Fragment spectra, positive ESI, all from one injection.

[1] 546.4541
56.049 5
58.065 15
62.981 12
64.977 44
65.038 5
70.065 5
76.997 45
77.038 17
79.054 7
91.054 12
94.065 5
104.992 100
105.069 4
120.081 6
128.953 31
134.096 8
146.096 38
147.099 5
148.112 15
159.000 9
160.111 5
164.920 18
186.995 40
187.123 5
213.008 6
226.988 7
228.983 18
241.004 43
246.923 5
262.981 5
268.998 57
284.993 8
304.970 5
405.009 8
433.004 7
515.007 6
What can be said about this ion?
Fragments with one fitting formula: 148.112 C10H14N+, 146.096 C10H12N+, 120.081 C8H10N+, 91.054 C7H7+, 77.038 C6H5+, 70.065 C4H8N+, 58.065 C3H8N+. No confident formula. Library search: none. tR 21.8 min.

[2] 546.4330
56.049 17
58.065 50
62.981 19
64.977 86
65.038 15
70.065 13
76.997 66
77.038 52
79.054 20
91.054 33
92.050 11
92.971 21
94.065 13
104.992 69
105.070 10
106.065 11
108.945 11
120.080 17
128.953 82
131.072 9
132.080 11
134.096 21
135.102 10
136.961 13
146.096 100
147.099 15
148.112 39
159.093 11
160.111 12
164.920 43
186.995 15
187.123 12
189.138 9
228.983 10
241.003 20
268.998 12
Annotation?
Fragments with one fitting formula: 148.112 C10H14N+, 146.096 C10H12N+, 120.080 C8H10N+, 106.065 C7H8N+, 105.070 C8H9+, 94.065 C6H8N+, 92.050 C6H6N+, 91.054 C7H7+, 77.038 C6H5+, 70.065 C4H8N+, 65.038 C5H5+. No confident formula. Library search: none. tR 21.8 min.

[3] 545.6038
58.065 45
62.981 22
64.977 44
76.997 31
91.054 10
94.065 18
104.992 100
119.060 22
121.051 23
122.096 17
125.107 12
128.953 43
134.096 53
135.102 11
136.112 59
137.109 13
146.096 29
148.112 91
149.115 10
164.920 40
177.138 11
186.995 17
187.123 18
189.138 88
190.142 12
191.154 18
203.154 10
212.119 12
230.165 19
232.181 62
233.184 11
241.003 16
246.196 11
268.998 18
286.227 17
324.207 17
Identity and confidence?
Fragments with one fitting formula: 148.112 C10H14N+, 146.096 C10H12N+, 136.112 C9H14N+, 134.096 C9H12N+, 125.107 C7H13N2+, 94.065 C6H8N+, 91.054 C7H7+, 58.065 C3H8N+. No confident formula. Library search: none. tR 21.9 min.

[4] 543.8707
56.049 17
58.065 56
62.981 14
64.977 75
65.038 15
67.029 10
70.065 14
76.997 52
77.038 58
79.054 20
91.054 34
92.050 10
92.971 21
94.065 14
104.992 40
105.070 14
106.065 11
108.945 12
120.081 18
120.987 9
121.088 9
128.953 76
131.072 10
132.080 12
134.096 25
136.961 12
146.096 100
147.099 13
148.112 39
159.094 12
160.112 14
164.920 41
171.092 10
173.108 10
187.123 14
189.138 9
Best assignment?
Fragments with one fitting formula: 173.108 C11H13N2+, 148.112 C10H14N+, 146.096 C10H12N+, 120.081 C8H10N+, 106.065 C7H8N+, 105.070 C8H9+, 94.065 C6H8N+, 92.050 C6H6N+, 91.054 C7H7+, 77.038 C6H5+, 70.065 C4H8N+, 65.038 C5H5+, 58.065 C3H8N+. No confident formula. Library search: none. tR 21.9 min.

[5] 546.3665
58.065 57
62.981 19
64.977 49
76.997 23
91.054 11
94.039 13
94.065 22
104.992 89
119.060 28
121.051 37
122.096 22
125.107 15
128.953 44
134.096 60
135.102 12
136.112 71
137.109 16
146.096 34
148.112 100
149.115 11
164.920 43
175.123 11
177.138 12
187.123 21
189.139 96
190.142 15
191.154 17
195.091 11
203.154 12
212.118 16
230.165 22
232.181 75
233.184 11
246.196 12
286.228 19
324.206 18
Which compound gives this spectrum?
Fragments with one fitting formula: 148.112 C10H14N+, 136.112 C9H14N+, 125.107 C7H13N2+, 122.096 C8H12N+, 119.060 C7H7N2+, 94.065 C6H8N+, 91.054 C7H7+, 58.065 C3H8N+. No confident formula. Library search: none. tR 21.9 min.

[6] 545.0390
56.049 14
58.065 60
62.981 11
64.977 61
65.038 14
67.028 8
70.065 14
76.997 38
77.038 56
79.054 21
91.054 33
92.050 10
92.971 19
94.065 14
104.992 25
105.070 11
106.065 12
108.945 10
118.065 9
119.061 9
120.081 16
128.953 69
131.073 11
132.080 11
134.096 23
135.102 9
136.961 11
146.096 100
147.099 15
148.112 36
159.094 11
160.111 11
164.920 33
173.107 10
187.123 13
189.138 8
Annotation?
Fragments with one fitting formula: 173.107 C11H13N2+, 148.112 C10H14N+, 146.096 C10H12N+, 120.081 C8H10N+, 118.065 C8H8N+, 106.065 C7H8N+, 105.070 C8H9+, 94.065 C6H8N+, 91.054 C7H7+, 77.038 C6H5+, 70.065 C4H8N+. No confident formula. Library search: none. tR 21.9 min.

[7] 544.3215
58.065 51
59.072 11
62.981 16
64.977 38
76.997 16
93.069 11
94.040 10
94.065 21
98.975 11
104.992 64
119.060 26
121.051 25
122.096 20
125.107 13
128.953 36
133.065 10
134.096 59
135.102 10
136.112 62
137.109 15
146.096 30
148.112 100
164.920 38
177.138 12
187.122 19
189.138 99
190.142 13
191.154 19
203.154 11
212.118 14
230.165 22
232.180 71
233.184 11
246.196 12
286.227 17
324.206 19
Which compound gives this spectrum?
Fragments with one fitting formula: 148.112 C10H14N+, 136.112 C9H14N+, 133.065 C9H9O+, 125.107 C7H13N2+, 122.096 C8H12N+, 94.065 C6H8N+. No confident formula. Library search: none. tR 21.9 min.

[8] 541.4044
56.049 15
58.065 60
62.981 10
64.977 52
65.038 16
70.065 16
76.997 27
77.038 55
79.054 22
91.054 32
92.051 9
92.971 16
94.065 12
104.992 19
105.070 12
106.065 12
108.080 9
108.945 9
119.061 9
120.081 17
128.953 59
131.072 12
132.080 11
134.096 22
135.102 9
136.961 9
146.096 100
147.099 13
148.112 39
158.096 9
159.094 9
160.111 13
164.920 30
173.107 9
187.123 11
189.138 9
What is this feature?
Fragments with one fitting formula: 173.107 C11H13N2+, 148.112 C10H14N+, 146.096 C10H12N+, 120.081 C8H10N+, 106.065 C7H8N+, 105.070 C8H9+, 94.065 C6H8N+, 91.054 C7H7+, 77.038 C6H5+, 70.065 C4H8N+, 65.038 C5H5+, 58.065 C3H8N+. No confident formula. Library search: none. tR 21.9 min.

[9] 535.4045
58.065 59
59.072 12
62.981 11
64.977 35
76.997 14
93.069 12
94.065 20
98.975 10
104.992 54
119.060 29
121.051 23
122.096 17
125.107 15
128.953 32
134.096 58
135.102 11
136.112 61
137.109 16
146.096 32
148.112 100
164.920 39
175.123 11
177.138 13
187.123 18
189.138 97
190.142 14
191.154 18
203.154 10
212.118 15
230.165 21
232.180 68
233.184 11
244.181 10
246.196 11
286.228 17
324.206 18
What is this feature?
Fragments with one fitting formula: 148.112 C10H14N+, 136.112 C9H14N+, 125.107 C7H13N2+, 122.096 C8H12N+, 94.065 C6H8N+. No confident formula. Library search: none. tR 21.9 min.

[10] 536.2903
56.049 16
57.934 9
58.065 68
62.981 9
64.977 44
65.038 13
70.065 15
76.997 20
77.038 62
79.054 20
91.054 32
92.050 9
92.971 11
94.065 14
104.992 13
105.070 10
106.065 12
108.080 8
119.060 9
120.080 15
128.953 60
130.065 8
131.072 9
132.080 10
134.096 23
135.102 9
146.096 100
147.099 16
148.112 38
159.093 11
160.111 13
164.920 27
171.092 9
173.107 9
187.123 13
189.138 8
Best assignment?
Fragments with one fitting formula: 173.107 C11H13N2+, 171.092 C11H11N2+, 146.096 C10H12N+, 130.065 C9H8N+, 120.080 C8H10N+, 119.060 C7H7N2+, 106.065 C7H8N+, 105.070 C8H9+, 94.065 C6H8N+, 91.054 C7H7+, 77.038 C6H5+, 70.065 C4H8N+, 65.038 C5H5+, 58.065 C3H8N+. No confident formula. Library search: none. tR 21.9 min.

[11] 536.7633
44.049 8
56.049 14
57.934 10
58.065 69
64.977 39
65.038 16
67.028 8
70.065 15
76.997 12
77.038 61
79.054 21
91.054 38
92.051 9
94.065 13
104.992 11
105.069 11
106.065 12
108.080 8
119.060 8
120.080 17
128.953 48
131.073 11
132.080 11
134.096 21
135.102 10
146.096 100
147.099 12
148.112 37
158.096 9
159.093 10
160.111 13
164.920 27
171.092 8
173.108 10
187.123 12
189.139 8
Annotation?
Fragments with one fitting formula: 173.108 C11H13N2+, 148.112 C10H14N+, 146.096 C10H12N+, 120.080 C8H10N+, 119.060 C7H7N2+, 106.065 C7H8N+, 105.069 C8H9+, 94.065 C6H8N+, 91.054 C7H7+, 77.038 C6H5+, 70.065 C4H8N+, 65.038 C5H5+, 58.065 C3H8N+. No confident formula. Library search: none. tR 21.9 min.

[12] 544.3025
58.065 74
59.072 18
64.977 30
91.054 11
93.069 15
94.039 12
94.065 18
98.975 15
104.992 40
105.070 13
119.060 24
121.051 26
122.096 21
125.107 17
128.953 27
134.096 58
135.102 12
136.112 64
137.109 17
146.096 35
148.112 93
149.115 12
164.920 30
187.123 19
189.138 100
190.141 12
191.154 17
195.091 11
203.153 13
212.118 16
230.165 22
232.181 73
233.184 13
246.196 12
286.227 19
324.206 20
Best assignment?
Fragments with one fitting formula: 148.112 C10H14N+, 136.112 C9H14N+, 125.107 C7H13N2+, 122.096 C8H12N+, 105.070 C8H9+, 94.065 C6H8N+, 91.054 C7H7+, 58.065 C3H8N+. No confident formula. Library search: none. tR 21.9 min.

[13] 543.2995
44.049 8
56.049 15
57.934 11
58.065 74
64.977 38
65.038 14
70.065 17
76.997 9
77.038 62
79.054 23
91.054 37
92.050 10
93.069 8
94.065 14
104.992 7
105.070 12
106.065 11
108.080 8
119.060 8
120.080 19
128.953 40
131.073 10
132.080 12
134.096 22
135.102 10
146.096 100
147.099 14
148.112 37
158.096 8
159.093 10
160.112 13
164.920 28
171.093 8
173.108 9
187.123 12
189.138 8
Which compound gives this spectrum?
Fragments with one fitting formula: 173.108 C11H13N2+, 148.112 C10H14N+, 146.096 C10H12N+, 134.096 C9H12N+, 120.080 C8H10N+, 106.065 C7H8N+, 105.070 C8H9+, 94.065 C6H8N+, 91.054 C7H7+, 77.038 C6H5+, 70.065 C4H8N+, 58.065 C3H8N+. No confident formula. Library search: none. tR 21.9 min.

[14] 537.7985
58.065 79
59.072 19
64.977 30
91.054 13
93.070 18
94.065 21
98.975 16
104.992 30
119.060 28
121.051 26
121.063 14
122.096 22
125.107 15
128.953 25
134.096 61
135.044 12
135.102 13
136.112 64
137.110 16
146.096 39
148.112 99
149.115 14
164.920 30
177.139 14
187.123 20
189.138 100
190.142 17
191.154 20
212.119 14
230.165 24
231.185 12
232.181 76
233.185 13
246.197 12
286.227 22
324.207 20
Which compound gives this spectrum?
Fragments with one fitting formula: 148.112 C10H14N+, 136.112 C9H14N+, 125.107 C7H13N2+, 94.065 C6H8N+, 93.070 C7H9+, 91.054 C7H7+, 58.065 C3H8N+. No confident formula. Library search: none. tR 21.9 min.

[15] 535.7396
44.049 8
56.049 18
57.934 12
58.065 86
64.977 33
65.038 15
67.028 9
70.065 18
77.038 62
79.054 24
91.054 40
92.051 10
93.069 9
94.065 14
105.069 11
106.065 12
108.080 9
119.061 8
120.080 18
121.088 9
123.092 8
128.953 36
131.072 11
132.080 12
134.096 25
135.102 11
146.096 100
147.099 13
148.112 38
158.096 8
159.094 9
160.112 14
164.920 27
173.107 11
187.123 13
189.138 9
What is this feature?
Fragments with one fitting formula: 173.107 C11H13N2+, 148.112 C10H14N+, 123.092 C7H11N2+, 120.080 C8H10N+, 106.065 C7H8N+, 105.069 C8H9+, 94.065 C6H8N+, 91.054 C7H7+, 77.038 C6H5+, 70.065 C4H8N+, 58.065 C3H8N+. No confident formula. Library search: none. tR 21.9 min.

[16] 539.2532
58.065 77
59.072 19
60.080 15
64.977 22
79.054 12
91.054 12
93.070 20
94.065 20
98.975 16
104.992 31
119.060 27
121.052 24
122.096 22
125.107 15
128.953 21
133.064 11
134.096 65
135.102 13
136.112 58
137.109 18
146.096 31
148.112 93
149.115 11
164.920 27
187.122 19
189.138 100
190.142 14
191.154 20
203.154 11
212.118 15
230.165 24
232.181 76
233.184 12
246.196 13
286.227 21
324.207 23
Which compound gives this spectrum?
Fragments with one fitting formula: 148.112 C10H14N+, 136.112 C9H14N+, 133.064 C9H9O+, 125.107 C7H13N2+, 122.096 C8H12N+, 94.065 C6H8N+, 93.070 C7H9+, 91.054 C7H7+. No confident formula. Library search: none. tR 21.9 min.

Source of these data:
Study organism: Water
Study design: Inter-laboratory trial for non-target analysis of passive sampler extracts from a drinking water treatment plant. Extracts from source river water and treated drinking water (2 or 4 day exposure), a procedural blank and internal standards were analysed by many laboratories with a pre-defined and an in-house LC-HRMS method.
Material: river water passive sampler extract
Method: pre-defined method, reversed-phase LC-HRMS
Keywords: Network
Accession: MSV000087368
